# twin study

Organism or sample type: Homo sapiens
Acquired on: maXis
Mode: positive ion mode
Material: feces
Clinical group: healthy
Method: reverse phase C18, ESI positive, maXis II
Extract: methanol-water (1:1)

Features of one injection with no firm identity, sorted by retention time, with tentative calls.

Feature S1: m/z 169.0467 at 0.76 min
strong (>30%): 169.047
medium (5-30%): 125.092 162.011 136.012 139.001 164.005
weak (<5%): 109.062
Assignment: Best ion formula, uncertain: C6H10NaO4+.

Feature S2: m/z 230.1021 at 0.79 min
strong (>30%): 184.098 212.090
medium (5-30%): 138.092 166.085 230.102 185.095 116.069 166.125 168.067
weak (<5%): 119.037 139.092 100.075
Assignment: Best ion formula, uncertain: C10H16NO5+. A better scan would help confirm this.

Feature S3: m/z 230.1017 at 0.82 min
strong (>30%): 212.092 [C10H14NO4+ loss of H2O] 184.097 [C9H14NO3+ loss of CH2O2]
medium (5-30%): 138.089 166.085 [C9H12NO2+ loss of CH2O2 + H2O] 185.101 213.101
weak (<5%): 117.070 [C9H9+] 139.097
Assignment: Ion C10H16NO5+, likely [M+H]+ of C10H15NO5; structure open. Class: Carboxylic acids and derivatives. A better scan would help confirm this.
Chance of each structure for C10H15NO5 [M+H]+: 2-(2-oxopiperidin-1-yl)pentanedioic acid, O=C(O)CCC(C(=O)O)N1CCCCC1=O (0.40); CC(C)C(C(=O)O)N1C(=O)CCC1C(=O)O (in silico) (0.08); other (0.52)

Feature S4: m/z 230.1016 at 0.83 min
strong (>30%): 212.091 [C10H14NO4+ loss of H2O] 184.096 [C9H14NO3+ loss of CH2O2]
medium (5-30%): 230.102 [C10H16NO5+ (precursor)] 138.090 [C8H12NO+ loss of C2H4O4] 166.089 213.096 189.015 185.094 184.056 181.047 228.020
weak (<5%): 184.220 141.962 83.052 156.062
Assignment: Ion C10H16NO5+, likely [M+H]+ of C10H15NO5; structure open. A better scan would help confirm this.
Chance of each structure for C10H15NO5 [M+H]+: 2-(2-oxopiperidin-1-yl)pentanedioic acid, O=C(O)CCC(C(=O)O)N1CCCCC1=O (0.40); CC(C)C(C(=O)O)N1C(=O)CCC1C(=O)O (in silico) (0.08); other (0.52)

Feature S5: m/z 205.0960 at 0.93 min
strong (>30%): 188.070 [C11H10NO2+ loss of NH3] 146.061
medium (5-30%): 205.092 118.064 142.064 [C10H8N+ loss of CH5NO2] 189.082 159.089 133.085 133.970 177.025 121.967 141.031 171.064 143.069
weak (<5%): 115.054 [C9H7+ loss of C2H6N2O2] 160.071 165.013 98.977
Assignment: Likely Tryptophan, NC(Cc1c[nH]c2ccccc12)C(=O)O (C11H12N2O2, [M+H]+). A better scan would help confirm this.
Chance of each structure for C11H12N2O2 [M+H]+: Tryptophan, NC(Cc1c[nH]c2ccccc12)C(=O)O (0.79); other (0.21)

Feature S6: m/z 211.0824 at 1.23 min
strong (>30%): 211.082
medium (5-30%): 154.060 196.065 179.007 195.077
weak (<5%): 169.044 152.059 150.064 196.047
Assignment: Tentatively 1,3,7-trimethyluric acid, Cn1c(=O)c2c(nc(O)n2C)n(C)c1=O (C8H10N4O3, [M+H]+).

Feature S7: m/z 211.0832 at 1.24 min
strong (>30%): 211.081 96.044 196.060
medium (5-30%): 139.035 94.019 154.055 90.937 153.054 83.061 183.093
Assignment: The ion is C8H11N4O3+. A better scan would help confirm this.

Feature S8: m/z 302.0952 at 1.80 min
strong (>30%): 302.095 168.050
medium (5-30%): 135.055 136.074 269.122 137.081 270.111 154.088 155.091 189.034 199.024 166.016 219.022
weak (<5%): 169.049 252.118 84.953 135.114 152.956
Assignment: Best ion formula, uncertain: C15H16N3O2S+.

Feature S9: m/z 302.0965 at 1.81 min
strong (>30%): 302.096 [C15H16N3O2S+ (precursor)]
medium (5-30%): 168.046 [C8H10NOS+] 135.055 [C7H7N2O+] 136.076 [C8H10NO+] 269.118 235.049
weak (<5%): 154.084 215.061 268.097 258.081 [C14H14N2OS+•] 239.134 281.198 291.122 196.978 168.979 239.884 273.002 282.243
Assignment: Tentatively Cc1c[nH]c(CSc2nc3ccc(O)cc3[nH]2)c(C)c1=O (C15H15N3O2S, [M+H]+). A better scan would help confirm this.
Chance of each structure for C15H15N3O2S [M+H]+: Cc1c[nH]c(CSc2nc3ccc(O)cc3[nH]2)c(C)c1=O (0.51); COc1ccnc(CSc2nc3c(O)cccc3[nH]2)c1C (in silico) (0.03); other (0.46)

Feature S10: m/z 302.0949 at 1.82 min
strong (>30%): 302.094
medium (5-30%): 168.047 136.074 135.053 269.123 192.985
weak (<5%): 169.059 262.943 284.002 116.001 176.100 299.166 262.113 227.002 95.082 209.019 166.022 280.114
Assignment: The ion is C15H16N3O2S+. A better scan would help confirm this.

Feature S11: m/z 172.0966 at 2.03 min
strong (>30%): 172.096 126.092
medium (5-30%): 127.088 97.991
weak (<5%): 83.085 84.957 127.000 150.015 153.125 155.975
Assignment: The ion is C8H14NO3+. A better scan would help confirm this.

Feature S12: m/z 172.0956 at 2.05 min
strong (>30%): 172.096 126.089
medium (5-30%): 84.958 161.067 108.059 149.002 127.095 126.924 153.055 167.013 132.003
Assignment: The ion is C8H14NO3+. A better scan would help confirm this.

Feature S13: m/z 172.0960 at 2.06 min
strong (>30%): 172.095 [C8H14NO3+ (precursor)] 126.090 [C7H12NO+ loss of CH2O2]
medium (5-30%): 148.056 86.938 153.959 167.953
weak (<5%): 149.937 109.063 127.890 155.058
Assignment: Ion C8H14NO3+, likely [M+H]+ of C8H13NO3; structure open.
Chance of each structure: Levetiracetam acid, CCC(C(=O)O)N1CCCC1=O as [M+H]+ (0.28); alpha-aminosuberic acid, NC(CCCCCC(=O)O)C(=O)O as [M+H-H2O]+ (0.03); other (0.69)

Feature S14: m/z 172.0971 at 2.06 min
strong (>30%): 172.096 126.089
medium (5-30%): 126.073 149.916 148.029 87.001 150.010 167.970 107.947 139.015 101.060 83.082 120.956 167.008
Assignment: Best ion formula, uncertain: C8H14NO3+.

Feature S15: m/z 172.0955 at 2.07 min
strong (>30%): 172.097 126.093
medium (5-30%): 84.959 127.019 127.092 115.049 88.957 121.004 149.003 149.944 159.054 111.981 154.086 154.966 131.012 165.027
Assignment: The ion is C8H14NO3+. A better scan would help confirm this.

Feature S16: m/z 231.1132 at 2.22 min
strong (>30%): 158.096 [C11H12N+ loss of C2H3NO2] 214.086 [C13H12NO2+ loss of NH3] 231.113 [C13H15N2O2+ (precursor)]
medium (5-30%): 159.098 188.067 215.094 [C13H13NO2+•] 168.077 157.091 143.072 [C10H9N+•] 130.064 [C9H8N+ indolylmethyl (quinolinium)] 156.078 155.063 154.060
weak (<5%): 125.057 110.960 146.063
Assignment: Likely Tetrahydroharman-3-carboxylic acid, CC1NC(C(=O)O)Cc2c1[nH]c1ccccc21 (C13H14N2O2, [M+H]+). Class: Harmala alkaloids.
Chance of each structure for C13H14N2O2 [M+H]+: Tetrahydroharman-3-carboxylic acid, CC1NC(C(=O)O)Cc2c1[nH]c1ccccc21 (0.81); other (0.19)

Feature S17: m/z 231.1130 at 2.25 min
strong (>30%): 158.095 [C11H12N+ loss of C2H3NO2] 231.112 [C13H15N2O2+ (precursor)] 214.087 [C13H12NO2+ loss of NH3]
medium (5-30%): 188.071 [C11H10NO2+ loss of C2H5N] 143.075 215.084 130.063 168.083 159.100 187.126 156.084 144.078
weak (<5%): 216.097 154.062
Assignment: Tentatively Tetrahydroharman-3-carboxylic acid, CC1NC(C(=O)O)Cc2c1[nH]c1ccccc21 (C13H14N2O2, [M+H]+). A better scan would help confirm this.
Chance of each structure for C13H14N2O2 [M+H]+: Tetrahydroharman-3-carboxylic acid, CC1NC(C(=O)O)Cc2c1[nH]c1ccccc21 (0.70); other (0.30)

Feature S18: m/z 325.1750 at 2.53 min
strong (>30%): 164.071 [C9H10NO2+] 182.078 136.075 [C8H10NO+] 124.076 [C7H10NO+]
medium (5-30%): 183.085 83.083 125.080 267.128 208.113 141.072 165.073 203.080 193.138 96.045 [C5H6NO+] 167.080 [C8H11N2O2+] 248.127 [C14H18NO3+ loss of C2H7NO2] 143.118 [C7H15N2O+] 166.121
Assignment: Ion C16H25N2O5+, likely [M+H]+ of C16H24N2O5; structure open. A better scan would help confirm this.

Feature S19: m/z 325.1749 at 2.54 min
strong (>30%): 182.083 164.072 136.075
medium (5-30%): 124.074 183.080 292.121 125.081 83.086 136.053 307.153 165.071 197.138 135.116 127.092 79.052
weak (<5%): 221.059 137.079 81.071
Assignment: Best ion formula, uncertain: C16H25N2O5+. A better scan would help confirm this.

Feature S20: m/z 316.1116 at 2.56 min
strong (>30%): 316.111 [C16H18N3O2S+ (precursor)]
medium (5-30%): 168.048 [C8H10NOS+] 283.124 149.067
weak (<5%): 136.077 108.080 [C7H10N+] 137.086 154.083 169.053 282.108 298.112 277.030 134.048 109.086 220.074 [C15H10NO+ loss of CH8N2OS] 272.141 282.149 140.070 [C7H10NO2+]
Assignment: Likely Omeprazole 4-desmethylthioether, COc1ccc2nc(SCc3[nH]cc(C)c(=O)c3C)[nH]c2c1 or a close isomer (C16H17N3O2S, [M+H]+).
Chance of each structure for C16H17N3O2S [M+H]+: Omeprazole 4-desmethylthioether, COc1ccc2nc(SCc3[nH]cc(C)c(=O)c3C)[nH]c2c1 (0.43); COc1ccc2nc(SCc3ncc(CO)cc3C)[nH]c2c1 (in silico) (0.05); other (0.52)

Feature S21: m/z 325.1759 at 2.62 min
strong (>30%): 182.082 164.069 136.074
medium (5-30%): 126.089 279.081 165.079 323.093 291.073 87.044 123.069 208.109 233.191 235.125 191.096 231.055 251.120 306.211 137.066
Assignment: Best ion formula, uncertain: C16H25N2O5+. A better scan would help confirm this.

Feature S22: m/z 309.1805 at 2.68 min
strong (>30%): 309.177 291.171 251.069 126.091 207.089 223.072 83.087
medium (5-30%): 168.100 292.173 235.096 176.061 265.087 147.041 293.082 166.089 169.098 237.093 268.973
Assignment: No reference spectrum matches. Formula: undetermined.

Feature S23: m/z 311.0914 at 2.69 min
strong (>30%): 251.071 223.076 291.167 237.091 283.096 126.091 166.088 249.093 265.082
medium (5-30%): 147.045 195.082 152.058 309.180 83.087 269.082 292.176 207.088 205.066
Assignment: The ion is C18H15O5+. A better scan would help confirm this.

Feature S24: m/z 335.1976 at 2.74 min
strong (>30%): 207.091 [C14H11N2+] 335.197 [C19H23N6+ (precursor)]
medium (5-30%): 208.094 307.190 180.079 [C13H10N+] 101.107 [C5H13N2+ (piece *N1CCN(C)CC1)] 205.076 [C14H9N2+] 292.181
weak (<5%): 206.082
Assignment: Likely CN1CCN(Cc2ccc(-c3ccccc3-c3nn[nH]n3)cc2)CC1 (C19H22N6, [M+H]+).
Chance of each structure for C19H22N6 [M+H]+: CN1CCN(Cc2ccc(-c3ccccc3-c3nn[nH]n3)cc2)CC1 (0.74); CCCCC(N)=NCc1ccc(-c2ccccc2-c2nn[nH]n2)cc1 (0.03); other (0.23)

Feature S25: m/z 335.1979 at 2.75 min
strong (>30%): 207.091 [C14H11N2+] 335.197 [C19H23N6+ (precursor)]
medium (5-30%): 307.192 208.094 292.180
weak (<5%): 205.077 206.082 192.070
Assignment: Likely CN1CCN(Cc2ccc(-c3ccccc3-c3nn[nH]n3)cc2)CC1 (C19H22N6, [M+H]+). Class: Benzene and substituted derivatives.
Chance of each structure for C19H22N6 [M+H]+: CN1CCN(Cc2ccc(-c3ccccc3-c3nn[nH]n3)cc2)CC1 (0.73); CCCCC(N)=NCc1ccc(-c2ccccc2-c2nn[nH]n2)cc1 (0.03); other (0.24)
